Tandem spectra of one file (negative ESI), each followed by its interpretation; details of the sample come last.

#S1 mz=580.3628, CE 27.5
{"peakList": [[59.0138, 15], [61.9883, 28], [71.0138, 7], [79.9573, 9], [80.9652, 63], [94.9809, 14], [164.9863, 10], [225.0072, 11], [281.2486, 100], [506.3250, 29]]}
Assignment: Ion formula probably C28H55NO9P-. This spectrum alone may not be enough to confirm it. Estimated probability 0.80.
Peak assignments: m/z 59.0138 C2H3O2-; m/z 71.0138 C3H3O2-; m/z 281.2486 C18H33O2-; m/z 506.3250 C25H49NO7P-

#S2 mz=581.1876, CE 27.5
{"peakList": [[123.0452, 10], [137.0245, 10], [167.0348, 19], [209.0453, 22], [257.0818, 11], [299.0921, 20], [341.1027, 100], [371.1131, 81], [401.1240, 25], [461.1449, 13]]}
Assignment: [M-H]- of C27H34O14; best candidate, uncertain: O=C(CCc1ccccc1)c1c(O)c(C2OC(CO)C(O)C(O)C2O)c(O)c(C2OC(CO)C(O)C(O)C2O)c1O.

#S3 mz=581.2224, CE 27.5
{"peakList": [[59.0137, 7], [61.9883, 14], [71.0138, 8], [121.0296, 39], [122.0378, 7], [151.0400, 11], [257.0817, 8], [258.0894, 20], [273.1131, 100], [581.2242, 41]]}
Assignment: Small ions: 151.0400 C8H7O3-, 71.0138 C3H3O2-, 59.0137 C2H3O2-.

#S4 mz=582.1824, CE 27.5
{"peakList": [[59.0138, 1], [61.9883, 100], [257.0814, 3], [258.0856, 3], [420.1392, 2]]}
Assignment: No annotation.

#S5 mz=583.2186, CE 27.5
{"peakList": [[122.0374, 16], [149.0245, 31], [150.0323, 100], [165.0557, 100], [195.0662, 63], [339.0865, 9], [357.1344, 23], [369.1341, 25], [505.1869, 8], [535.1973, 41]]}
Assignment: [M-H]- of C31H36O11; a weak lead is buddlenol B, COc1cc(C(O)C(CO)Oc2c(OC)cc(C3Oc4c(OC)cc(C=CCO)cc4C3CO)cc2OC)ccc1O or something close to it. Estimated probability 0.51.
Structure candidates for C31H36O11 [M-H]-, most likely first: buddlenol B, COc1cc(C(O)C(CO)Oc2c(OC)cc(C3Oc4c(OC)cc(C=CCO)cc4C3CO)cc2OC)ccc1O (0.35); Ficusesquilignan A, COc1cc(C(O)C(CO)Oc2ccc(C3OCC4C(c5cc(OC)c(O)c(OC)c5)OCC34)cc2OC)ccc1O (0.03); other (0.62)
Peak assignments: m/z 122.0374 C7H6O2-•; m/z 149.0245 C8H5O3-; m/z 150.0323 C8H6O3-•; m/z 165.0557 C9H9O3-; m/z 195.0662 C10H11O4-; m/z 357.1344 C20H21O6-; m/z 505.1869 C29H29O8-; m/z 535.1973 C30H31O9-

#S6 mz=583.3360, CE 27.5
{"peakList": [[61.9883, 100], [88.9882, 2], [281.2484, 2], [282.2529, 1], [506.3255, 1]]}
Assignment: Tentative formulas, best first: C28H47N4O9-, score 0.23.

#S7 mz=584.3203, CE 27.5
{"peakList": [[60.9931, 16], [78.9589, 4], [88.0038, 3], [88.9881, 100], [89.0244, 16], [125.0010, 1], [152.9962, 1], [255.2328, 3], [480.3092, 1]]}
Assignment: Ion formula probably C26H51NO11P-. Estimated probability 0.65.
Peak assignments: m/z 60.9931 CHO3-; m/z 88.9881 C2HO4-; m/z 89.0244 C3H5O3-

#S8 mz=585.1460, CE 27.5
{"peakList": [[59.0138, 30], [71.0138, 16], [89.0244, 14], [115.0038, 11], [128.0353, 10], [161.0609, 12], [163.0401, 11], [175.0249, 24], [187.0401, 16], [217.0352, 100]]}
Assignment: Ion formula probably C25H29O16-. Estimated probability 0.82.
Peak assignments: m/z 59.0138 C2H3O2-; m/z 71.0138 C3H3O2-; m/z 89.0244 C3H5O3-; m/z 115.0038 C4H3O4-; m/z 161.0609 C10H9O2-; m/z 163.0401 C9H7O3-; m/z 175.0249 C6H7O6-; m/z 187.0401 C11H7O3-; m/z 217.0352 C8H9O7-

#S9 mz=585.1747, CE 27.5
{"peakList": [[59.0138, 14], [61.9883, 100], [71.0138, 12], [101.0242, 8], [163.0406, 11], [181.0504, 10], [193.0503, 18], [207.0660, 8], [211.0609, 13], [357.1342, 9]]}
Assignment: Small ions: 101.0242 C4H5O3-, 71.0138 C3H3O2-, 59.0138 C2H3O2-.

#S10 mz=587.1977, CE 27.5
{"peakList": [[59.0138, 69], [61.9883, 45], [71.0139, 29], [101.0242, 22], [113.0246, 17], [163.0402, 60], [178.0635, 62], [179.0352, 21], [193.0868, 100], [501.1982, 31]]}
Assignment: Ion formula probably C26H35O15-. Estimated probability 0.86.
Peak assignments: m/z 59.0138 C2H3O2-; m/z 71.0139 C3H3O2-; m/z 101.0242 C4H5O3-; m/z 113.0246 C5H5O3-; m/z 163.0402 C9H7O3-; m/z 178.0635 C10H10O3-•; m/z 179.0352 C9H7O4-; m/z 193.0868 C11H13O3-; m/z 501.1982 C23H33O12-

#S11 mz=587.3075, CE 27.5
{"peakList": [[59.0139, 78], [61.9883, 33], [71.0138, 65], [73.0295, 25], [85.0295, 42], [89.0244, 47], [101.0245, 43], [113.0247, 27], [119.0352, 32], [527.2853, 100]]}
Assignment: Ion formula C29H47O12-; adduct and structure open. Estimated probability 0.92.
Peak assignments: m/z 59.0139 C2H3O2-; m/z 71.0138 C3H3O2-; m/z 73.0295 C3H5O2-; m/z 85.0295 C4H5O2-; m/z 89.0244 C3H5O3-; m/z 101.0245 C4H5O3-; m/z 113.0247 C5H5O3-; m/z 119.0352 C4H7O4-

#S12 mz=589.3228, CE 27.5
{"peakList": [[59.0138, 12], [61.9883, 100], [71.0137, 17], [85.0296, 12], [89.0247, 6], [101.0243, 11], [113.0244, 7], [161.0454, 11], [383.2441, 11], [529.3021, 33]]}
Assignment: Ion formula probably C29H49O12-. Estimated probability 0.87.
Peak assignments: m/z 59.0138 C2H3O2-; m/z 71.0137 C3H3O2-; m/z 85.0296 C4H5O2-; m/z 89.0247 C3H5O3-; m/z 101.0243 C4H5O3-; m/z 113.0244 C5H5O3-; m/z 161.0454 C6H9O5-; m/z 383.2441 C21H35O6-; m/z 529.3021 C27H45O10-

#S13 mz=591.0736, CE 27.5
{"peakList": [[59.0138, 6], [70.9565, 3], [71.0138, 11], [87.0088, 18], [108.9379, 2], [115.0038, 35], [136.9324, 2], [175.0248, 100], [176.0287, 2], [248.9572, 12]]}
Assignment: Small ions: 115.0038 C4H3O4-, 87.0088 C3H3O3-, 71.0138 C3H3O2-, 59.0138 C2H3O2-.

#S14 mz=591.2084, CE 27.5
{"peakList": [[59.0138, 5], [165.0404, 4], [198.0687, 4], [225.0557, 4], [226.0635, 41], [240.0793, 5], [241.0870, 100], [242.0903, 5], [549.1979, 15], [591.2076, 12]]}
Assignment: C29H35O13-; most likely C29H36O13 as [M-H]-. No structure assigned. Estimated probability 0.73.
Peak assignments: m/z 59.0138 C2H3O2-; m/z 165.0404 C5H9O6-; m/z 225.0557 C14H9O3-; m/z 226.0635 C14H10O3-•; m/z 241.0870 C15H13O3-; m/z 549.1979 C27H33O12-; m/z 591.2076 C29H35O13- precursor

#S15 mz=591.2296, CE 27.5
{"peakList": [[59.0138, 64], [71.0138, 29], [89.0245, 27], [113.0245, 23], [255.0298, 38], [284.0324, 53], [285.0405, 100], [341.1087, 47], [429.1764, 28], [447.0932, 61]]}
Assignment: Ion formula probably C26H39O15-. Estimated probability 0.83.
Peak assignments: m/z 59.0138 C2H3O2-; m/z 71.0138 C3H3O2-; m/z 89.0245 C3H5O3-; m/z 113.0245 C5H5O3-; m/z 284.0324 C15H8O6-•; m/z 285.0405 C15H9O6-; m/z 429.1764 C20H29O10-

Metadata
Study organism: Arundina graminifolia
Mass spectrometer: Q Exactive
Title: Reference metabolome of Arundina graminifolia, several tissues, redundant spectra removed
